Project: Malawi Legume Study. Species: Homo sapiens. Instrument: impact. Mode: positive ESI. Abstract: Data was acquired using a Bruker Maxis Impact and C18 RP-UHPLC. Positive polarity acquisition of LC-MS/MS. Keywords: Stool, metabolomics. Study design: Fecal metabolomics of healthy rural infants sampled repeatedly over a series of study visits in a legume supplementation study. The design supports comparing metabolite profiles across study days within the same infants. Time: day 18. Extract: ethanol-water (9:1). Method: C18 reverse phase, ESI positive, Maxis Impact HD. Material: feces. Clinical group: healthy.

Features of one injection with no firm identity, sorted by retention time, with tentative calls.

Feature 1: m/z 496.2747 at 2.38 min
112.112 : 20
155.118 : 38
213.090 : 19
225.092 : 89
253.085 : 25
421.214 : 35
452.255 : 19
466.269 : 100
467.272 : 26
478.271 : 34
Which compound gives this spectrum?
By mass alone: 112.112 C7H14N+.

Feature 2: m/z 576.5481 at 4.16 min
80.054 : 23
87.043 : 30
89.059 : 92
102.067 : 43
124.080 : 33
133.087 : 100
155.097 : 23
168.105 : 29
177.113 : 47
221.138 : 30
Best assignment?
By mass alone: 89.059 C4H9O2+, 87.043 C4H7O2+. Commonly read as 89.059 (polyethylene glycol unit), though other structures fit.

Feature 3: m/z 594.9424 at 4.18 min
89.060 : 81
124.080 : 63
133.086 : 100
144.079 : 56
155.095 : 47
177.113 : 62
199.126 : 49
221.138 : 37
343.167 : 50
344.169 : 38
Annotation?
By mass alone: 89.060 C4H9O2+. Commonly read as 89.060 (polyethylene glycol unit), though other structures fit.

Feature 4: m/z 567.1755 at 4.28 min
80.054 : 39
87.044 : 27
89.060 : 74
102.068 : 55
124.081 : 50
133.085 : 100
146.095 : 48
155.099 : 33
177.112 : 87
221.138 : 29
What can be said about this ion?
By mass alone: 89.060 C4H9O2+, 87.044 C4H7O2+. Commonly read as 89.060 (polyethylene glycol unit), though other structures fit.

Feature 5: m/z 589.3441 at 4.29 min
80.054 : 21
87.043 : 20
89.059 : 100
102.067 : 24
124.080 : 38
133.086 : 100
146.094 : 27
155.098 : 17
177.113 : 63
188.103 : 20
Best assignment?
By mass alone: 89.059 C4H9O2+, 87.043 C4H7O2+. Commonly read as 89.059 (polyethylene glycol unit), though other structures fit.

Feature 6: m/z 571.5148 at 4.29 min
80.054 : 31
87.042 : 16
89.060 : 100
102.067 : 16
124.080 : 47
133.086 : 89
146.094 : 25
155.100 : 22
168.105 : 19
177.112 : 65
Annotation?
By mass alone: 89.060 C4H9O2+. Commonly read as 89.060 (polyethylene glycol unit), though other structures fit.

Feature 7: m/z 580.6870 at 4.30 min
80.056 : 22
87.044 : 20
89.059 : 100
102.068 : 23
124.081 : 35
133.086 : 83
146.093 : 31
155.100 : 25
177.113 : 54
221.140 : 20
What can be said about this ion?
By mass alone: 89.059 C4H9O2+, 87.044 C4H7O2+. Commonly read as 89.059 (polyethylene glycol unit), though other structures fit.

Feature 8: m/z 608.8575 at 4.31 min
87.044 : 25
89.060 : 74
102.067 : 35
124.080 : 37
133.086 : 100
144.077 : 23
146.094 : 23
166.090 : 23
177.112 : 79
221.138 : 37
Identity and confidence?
By mass alone: 89.060 C4H9O2+, 87.044 C4H7O2+. Commonly read as 89.060 (polyethylene glycol unit), though other structures fit.

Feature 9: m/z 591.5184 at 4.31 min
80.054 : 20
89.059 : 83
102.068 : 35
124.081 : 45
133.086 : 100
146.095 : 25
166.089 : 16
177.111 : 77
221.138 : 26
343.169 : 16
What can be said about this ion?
By mass alone: 89.059 C4H9O2+. Commonly read as 89.059 (polyethylene glycol unit), though other structures fit.

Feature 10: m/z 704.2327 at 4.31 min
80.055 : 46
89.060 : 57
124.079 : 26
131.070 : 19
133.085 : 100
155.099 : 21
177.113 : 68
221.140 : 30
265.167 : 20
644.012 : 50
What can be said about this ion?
By mass alone: 89.060 C4H9O2+. Commonly read as 89.060 (polyethylene glycol unit), though other structures fit.

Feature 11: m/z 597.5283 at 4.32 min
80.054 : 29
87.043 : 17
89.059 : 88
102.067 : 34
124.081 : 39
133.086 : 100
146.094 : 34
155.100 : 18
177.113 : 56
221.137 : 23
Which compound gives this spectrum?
By mass alone: 89.059 C4H9O2+, 87.043 C4H7O2+. Commonly read as 89.059 (polyethylene glycol unit), though other structures fit.

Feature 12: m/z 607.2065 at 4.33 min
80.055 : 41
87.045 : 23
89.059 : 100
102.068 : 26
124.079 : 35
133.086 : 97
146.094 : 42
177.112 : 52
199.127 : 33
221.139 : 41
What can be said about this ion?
By mass alone: 89.059 C4H9O2+, 87.045 C4H7O2+. Commonly read as 89.059 (polyethylene glycol unit), though other structures fit.

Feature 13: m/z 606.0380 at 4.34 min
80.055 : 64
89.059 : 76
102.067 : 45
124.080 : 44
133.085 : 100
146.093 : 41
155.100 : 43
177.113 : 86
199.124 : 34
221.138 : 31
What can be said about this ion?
By mass alone: 89.059 C4H9O2+. Commonly read as 89.059 (polyethylene glycol unit), though other structures fit.

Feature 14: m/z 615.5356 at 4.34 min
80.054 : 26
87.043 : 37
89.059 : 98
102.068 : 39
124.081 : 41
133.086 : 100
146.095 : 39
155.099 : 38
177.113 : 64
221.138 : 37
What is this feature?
By mass alone: 89.059 C4H9O2+, 87.043 C4H7O2+. Commonly read as 89.059 (polyethylene glycol unit), though other structures fit.

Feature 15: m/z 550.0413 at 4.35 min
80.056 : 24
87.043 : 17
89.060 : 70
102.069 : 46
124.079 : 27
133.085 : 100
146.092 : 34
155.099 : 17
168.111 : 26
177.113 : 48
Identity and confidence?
By mass alone: 146.092 C5H12N3O2+, 89.060 C4H9O2+, 87.043 C4H7O2+. Commonly read as 89.060 (polyethylene glycol unit), though other structures fit.
